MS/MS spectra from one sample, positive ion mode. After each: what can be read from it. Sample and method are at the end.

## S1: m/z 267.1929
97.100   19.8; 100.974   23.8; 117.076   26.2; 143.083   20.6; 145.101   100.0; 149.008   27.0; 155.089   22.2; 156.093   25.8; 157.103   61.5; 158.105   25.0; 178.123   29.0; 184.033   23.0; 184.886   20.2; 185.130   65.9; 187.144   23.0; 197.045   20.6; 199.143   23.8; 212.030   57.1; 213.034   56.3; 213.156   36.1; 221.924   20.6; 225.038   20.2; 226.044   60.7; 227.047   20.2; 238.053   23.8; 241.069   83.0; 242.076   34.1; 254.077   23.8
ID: Low-mass fragments fit 97.100 C7H13+. Retention 660 s.

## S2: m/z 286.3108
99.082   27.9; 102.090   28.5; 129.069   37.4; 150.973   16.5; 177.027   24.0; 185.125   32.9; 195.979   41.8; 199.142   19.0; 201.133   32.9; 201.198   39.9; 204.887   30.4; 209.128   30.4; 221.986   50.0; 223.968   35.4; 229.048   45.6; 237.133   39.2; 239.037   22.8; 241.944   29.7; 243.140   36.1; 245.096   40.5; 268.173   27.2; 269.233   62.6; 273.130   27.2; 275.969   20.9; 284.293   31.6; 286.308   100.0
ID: Tentative composition C18H40NO+. A better scan would help confirm this. Some main peaks are unassigned, so the spectrum may be mixed. Retention 535 s.

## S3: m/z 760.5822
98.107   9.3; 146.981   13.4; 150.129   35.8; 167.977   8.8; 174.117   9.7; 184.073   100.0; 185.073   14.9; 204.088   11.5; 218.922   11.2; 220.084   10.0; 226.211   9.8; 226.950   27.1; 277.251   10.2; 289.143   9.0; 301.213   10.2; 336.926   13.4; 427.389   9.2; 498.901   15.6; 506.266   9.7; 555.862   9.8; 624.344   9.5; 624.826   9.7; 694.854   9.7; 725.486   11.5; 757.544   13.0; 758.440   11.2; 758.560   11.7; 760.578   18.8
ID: A weak lead: PC 34:1, C42H82NO8P, [M+H]+. Estimated probability 0.58. Retention 871 s.
Peak formulas, by exact mass: m/z 150.129 C10H16N+; m/z 184.073 C5H15NO4P+; m/z 204.088 C8H14NO5+; m/z 277.251 C19H33O+; m/z 301.213 C20H29O2+; m/z 760.578 precursor

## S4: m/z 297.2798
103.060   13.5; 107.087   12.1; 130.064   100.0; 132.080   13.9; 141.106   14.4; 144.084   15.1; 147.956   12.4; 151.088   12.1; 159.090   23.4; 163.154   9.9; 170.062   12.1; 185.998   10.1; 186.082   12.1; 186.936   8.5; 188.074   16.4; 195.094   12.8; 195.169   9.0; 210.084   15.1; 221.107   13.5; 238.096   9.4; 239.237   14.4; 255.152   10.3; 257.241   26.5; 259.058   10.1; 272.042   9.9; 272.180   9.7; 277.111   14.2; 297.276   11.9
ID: No annotation. Retention 285 s.

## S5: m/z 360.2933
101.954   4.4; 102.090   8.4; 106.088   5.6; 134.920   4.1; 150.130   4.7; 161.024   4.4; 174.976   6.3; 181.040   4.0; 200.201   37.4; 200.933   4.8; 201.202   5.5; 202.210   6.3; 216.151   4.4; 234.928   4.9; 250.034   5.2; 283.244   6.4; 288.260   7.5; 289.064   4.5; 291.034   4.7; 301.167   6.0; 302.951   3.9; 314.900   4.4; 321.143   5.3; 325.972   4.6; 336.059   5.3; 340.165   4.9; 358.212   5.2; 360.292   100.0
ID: Ranked ion formulas (unconfirmed): C23H38NO2+, score 0.26. Retention 450 s.

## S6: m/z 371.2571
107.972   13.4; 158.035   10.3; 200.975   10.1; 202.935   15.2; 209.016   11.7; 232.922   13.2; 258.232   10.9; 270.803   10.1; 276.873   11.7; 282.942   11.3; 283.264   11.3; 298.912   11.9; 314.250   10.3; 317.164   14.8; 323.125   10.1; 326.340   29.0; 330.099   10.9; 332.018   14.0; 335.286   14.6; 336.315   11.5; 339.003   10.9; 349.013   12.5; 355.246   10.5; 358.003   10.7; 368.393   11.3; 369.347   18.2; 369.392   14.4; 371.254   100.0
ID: Tentative composition C22H36NaO3+. Another ion of the same compound would help confirm this. Some main peaks are unassigned, so the spectrum may be mixed. Retention 611 s.

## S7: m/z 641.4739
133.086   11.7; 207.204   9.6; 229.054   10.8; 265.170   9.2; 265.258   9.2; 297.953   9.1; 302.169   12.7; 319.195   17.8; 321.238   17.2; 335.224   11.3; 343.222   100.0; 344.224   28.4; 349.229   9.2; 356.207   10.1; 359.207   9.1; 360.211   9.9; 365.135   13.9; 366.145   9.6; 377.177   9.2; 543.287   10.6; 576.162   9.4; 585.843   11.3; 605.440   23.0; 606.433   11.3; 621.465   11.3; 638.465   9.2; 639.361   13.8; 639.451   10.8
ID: Precursor loses HF to 621.465, H2O + NH3 to 606.433. Retention 580 s.

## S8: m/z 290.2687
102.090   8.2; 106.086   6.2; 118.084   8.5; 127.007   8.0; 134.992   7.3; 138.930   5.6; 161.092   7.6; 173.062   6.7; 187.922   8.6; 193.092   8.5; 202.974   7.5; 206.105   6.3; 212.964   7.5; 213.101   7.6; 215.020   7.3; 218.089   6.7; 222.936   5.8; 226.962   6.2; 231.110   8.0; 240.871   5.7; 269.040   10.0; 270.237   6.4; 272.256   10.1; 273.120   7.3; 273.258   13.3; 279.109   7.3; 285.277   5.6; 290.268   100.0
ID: Precursor loses H2O to 272.256. Low-mass fragments fit 106.086 C4H12NO2+. Retention 320 s.

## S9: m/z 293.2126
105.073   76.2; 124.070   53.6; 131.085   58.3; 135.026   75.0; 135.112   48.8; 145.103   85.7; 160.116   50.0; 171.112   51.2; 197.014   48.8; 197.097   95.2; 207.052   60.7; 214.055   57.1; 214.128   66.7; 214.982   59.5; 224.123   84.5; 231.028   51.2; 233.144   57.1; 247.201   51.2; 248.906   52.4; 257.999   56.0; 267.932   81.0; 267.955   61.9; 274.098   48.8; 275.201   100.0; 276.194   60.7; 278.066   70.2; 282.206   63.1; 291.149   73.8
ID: Tentative composition C16H30NaO3+. Another ion of the same compound would help confirm this. Some main peaks are unassigned, so the spectrum may be mixed. Retention 424 s.

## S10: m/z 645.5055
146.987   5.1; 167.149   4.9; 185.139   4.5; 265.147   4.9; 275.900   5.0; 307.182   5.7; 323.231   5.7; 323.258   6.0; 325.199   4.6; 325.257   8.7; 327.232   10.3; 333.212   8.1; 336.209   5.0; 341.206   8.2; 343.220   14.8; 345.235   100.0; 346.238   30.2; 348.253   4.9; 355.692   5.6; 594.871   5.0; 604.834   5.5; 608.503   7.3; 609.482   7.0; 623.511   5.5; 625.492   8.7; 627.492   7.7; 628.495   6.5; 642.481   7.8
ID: Ranked ion formulas (unconfirmed): C35H69N2O8+, score 0.25. Retention 619 s.

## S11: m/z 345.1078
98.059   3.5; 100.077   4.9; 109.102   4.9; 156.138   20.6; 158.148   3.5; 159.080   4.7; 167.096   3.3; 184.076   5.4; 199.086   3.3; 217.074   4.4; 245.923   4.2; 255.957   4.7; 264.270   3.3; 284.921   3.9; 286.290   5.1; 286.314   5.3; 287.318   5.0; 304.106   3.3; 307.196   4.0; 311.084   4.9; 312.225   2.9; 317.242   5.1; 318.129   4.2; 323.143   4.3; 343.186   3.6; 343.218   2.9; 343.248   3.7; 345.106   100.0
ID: Low-mass fragments fit 109.102 C8H13+, 100.077 C5H10NO+. Retention 665 s.

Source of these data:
Source: Actinomyces sp. XH001
Instrument: maXis
Sample metadata: material: biofilm extract
Dataset: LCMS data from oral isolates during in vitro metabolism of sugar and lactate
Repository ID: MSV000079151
